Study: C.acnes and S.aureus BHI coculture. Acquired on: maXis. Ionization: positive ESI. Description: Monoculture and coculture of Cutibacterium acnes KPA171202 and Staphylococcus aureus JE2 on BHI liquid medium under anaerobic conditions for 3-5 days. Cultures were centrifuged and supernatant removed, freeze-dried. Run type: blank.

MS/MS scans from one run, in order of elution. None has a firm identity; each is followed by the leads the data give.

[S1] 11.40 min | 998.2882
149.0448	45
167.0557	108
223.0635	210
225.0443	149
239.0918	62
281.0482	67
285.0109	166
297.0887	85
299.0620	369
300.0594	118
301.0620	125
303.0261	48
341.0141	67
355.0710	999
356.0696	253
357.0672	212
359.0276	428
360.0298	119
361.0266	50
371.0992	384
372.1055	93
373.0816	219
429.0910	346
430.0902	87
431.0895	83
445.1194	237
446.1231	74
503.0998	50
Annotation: Likely siloxane background ion.

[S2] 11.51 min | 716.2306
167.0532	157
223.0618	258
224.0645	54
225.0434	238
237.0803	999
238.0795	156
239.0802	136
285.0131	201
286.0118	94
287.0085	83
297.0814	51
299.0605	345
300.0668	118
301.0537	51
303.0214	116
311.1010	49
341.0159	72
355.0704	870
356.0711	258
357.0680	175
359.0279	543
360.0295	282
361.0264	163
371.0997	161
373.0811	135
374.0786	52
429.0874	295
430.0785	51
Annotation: Likely siloxane background ion.

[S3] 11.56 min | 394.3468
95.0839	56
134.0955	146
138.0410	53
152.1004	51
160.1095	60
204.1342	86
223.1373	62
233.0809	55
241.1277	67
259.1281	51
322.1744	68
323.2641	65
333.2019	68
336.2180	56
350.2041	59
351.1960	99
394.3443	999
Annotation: Likely DODPA, CC(C)(C)CC(C)(C)c1ccc(Nc2ccc(C(C)(C)CC(C)(C)C)cc2)cc1 (C28H43N, [M+H]+).

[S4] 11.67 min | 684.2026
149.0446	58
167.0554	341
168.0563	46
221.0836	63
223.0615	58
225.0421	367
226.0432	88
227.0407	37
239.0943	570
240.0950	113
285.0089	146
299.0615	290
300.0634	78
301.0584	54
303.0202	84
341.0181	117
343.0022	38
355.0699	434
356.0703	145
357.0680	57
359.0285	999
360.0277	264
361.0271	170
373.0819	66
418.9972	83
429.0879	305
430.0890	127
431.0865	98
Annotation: Likely siloxane background ion.

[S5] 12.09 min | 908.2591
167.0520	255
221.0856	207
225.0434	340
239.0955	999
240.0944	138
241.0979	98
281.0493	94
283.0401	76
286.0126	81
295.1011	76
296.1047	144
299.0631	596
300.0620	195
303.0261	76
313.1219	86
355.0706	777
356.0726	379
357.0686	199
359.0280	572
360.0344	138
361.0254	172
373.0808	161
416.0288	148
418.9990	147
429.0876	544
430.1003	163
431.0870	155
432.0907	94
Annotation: Likely siloxane background ion.

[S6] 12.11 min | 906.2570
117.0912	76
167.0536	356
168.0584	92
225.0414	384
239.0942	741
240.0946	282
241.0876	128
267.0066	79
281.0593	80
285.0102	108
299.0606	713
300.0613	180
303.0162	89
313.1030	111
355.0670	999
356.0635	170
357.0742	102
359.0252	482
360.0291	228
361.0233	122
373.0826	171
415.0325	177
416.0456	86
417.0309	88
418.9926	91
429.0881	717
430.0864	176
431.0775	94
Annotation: Likely siloxane background ion.

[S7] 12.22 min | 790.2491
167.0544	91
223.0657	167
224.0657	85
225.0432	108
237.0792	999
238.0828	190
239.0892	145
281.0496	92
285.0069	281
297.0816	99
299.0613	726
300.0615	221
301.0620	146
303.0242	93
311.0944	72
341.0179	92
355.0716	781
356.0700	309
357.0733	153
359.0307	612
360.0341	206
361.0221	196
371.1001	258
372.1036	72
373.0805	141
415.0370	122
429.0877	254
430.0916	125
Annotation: Likely siloxane background ion.

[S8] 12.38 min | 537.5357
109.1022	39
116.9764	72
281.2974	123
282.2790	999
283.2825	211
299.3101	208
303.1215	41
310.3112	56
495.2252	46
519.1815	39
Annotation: Formula candidates: C34H69N2O2+ 0.15.

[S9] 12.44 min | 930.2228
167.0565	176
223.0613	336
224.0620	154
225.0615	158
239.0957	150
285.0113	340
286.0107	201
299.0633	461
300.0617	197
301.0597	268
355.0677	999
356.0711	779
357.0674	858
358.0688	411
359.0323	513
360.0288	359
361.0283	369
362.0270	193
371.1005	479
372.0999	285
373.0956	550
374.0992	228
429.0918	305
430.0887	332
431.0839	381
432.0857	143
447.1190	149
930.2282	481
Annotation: Likely siloxane background ion. A better scan would help confirm this.

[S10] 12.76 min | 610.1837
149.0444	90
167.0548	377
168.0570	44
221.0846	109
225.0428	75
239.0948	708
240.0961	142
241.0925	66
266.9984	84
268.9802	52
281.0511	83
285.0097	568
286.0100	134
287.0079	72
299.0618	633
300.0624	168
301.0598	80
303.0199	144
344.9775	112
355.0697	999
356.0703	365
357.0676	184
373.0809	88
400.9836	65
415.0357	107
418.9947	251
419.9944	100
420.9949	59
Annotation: Likely siloxane background ion. A better scan would help confirm this.

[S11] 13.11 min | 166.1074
105.0408	52
107.0594	513	C6H7N2+ loss of CH5N3
109.0795	46
122.0856	48
123.0761	101
123.0908	82
124.0871	999	C6H10N3+ loss of CH2N2
125.0889	182
147.0904	67
148.0878	444
149.1043	49
164.1014	52
Annotation: Tentative composition C7H12N5+.
